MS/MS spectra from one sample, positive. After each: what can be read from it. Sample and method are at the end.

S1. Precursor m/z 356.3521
95.086 2 C7H11+
97.102 1 C7H13+
106.064 1
114.038 1
137.135 1
149.097 1
163.111 1
184.205 5 C12H26N+
198.186 1
200.201 19 C12H26NO+
201.206 3
202.218 14
203.217 1
356.352 100 precursor
Interpretation: Composition C22H46NO2+; not identified further. This scan alone may not settle the call. It comes off at 2.4 min.

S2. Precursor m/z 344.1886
110.060 5 C6H8NO+
119.086 5 C9H11+
139.021 13 C7H7OS+
155.143 5 C10H19O+
179.144 15
222.185 32 C14H24NO+
223.180 7
239.147 100 C14H23OS+
240.150 11
240.194 16
258.150 5
280.170 6
284.168 5 C15H26NO2S+
344.185 5 precursor
Interpretation: Best ion formula, uncertain: C17H30NO4S+. It comes off at 2.5 min.

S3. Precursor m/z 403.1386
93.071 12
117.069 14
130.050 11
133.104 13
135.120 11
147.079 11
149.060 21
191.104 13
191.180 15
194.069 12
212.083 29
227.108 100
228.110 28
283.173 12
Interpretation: Composition C21H23O8+; not identified further. This scan alone may not settle the call. It comes off at 2.5 min.

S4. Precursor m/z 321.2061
91.053 3
95.086 4 C7H11+
109.101 4
114.054 4
119.084 3
122.072 4
123.119 3
137.095 22 C9H13O+
138.100 3
153.092 3
165.091 100 C10H13O2+
166.093 14
177.094 4
231.171 4
Interpretation: [M+H]+ of C19H28O4; best candidate, uncertain: 5'-Carboxy-alpha-chromanol, Cc1c(C)c2c(c(C)c1O)CCC(C)(CCCC(C)C(=O)O)O2. This scan alone may not settle the call. It comes off at 2.4 min.
Ranked candidates for C19H28O4 [M+H]+: 5'-Carboxy-alpha-chromanol, Cc1c(C)c2c(c(C)c1O)CCC(C)(CCCC(C)C(=O)O)O2: 0.62; Cc1c(C)c2c(c(C)c1O)CCC(C)(CCC(=O)OC(C)C)O2: 0.06; other: 0.32

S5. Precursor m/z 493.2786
147.117 31 C11H15+
159.117 33 C12H15+
171.118 24
175.150 19
199.148 20 C15H19+
211.149 22 C16H19+
253.160 53
255.209 25
271.205 27 C19H27O+
281.226 74 C21H29+
282.229 19
299.163 39 C19H23O3+
299.236 100 C21H31O+
317.247 25 C21H33O2+
Interpretation: Best ion formula, uncertain: C27H41O8+. Likely class: Steroids and steroid derivatives. It comes off at 2.4 min.
Ranked candidates: CC(=O)C1CCC2C3CC=C4CC(OC5OC(C(=O)O)C(O)C(O)C5O)CCC4(C)C3CCC12C as [M+H]+ (in silico): 0.09; 17alpha-hydroxypregnanolone glucuronide, CC(=O)C1(O)CCC2C3CCC4CC(OC5OC(C(=O)O)C(O)C(O)C5O)CCC4(C)C3CCC21C as [M+H-H2O]+: 0.03; other: 0.88

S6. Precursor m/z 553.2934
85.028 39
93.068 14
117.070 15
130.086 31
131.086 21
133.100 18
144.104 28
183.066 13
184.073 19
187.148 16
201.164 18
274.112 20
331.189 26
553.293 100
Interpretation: By mass alone: 131.086 C10H11+, 130.086 C6H12NO2+, 117.070 C9H9+, 85.028 C4H5O2+. Formula: undetermined. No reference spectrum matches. It comes off at 2.5 min.

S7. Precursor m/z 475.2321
122.026 18
131.087 31
133.101 13 C10H13+
145.101 33 C11H13+
147.117 18 C11H15+
157.102 28
171.117 100 C13H15+
173.096 55 C12H13O+
183.118 28
253.198 16
255.178 17
269.193 13
299.201 50 C20H27O2+
301.180 47 C19H25O3+
Interpretation: Composition C26H35O8+; not identified further. This scan alone may not settle the call. It comes off at 2.4 min.

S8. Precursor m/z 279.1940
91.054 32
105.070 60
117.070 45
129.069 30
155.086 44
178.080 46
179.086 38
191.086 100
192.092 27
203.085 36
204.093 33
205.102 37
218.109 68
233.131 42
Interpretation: By mass alone: 117.070 C9H9+, 105.070 C8H9+, 91.054 C7H7+. Commonly read as 91.054 (benzyl or tropylium), though other structures fit. Formula: undetermined. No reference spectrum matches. It comes off at 2.4 min.

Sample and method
Source: Mus musculus
Mass spectrometer: impact
Study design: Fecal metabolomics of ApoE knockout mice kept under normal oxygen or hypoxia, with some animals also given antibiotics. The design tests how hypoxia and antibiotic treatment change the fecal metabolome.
Genotype: ApoE knockout
Material: feces
Study: ApoE-Knockout Mice Hypoxia Antibiotics
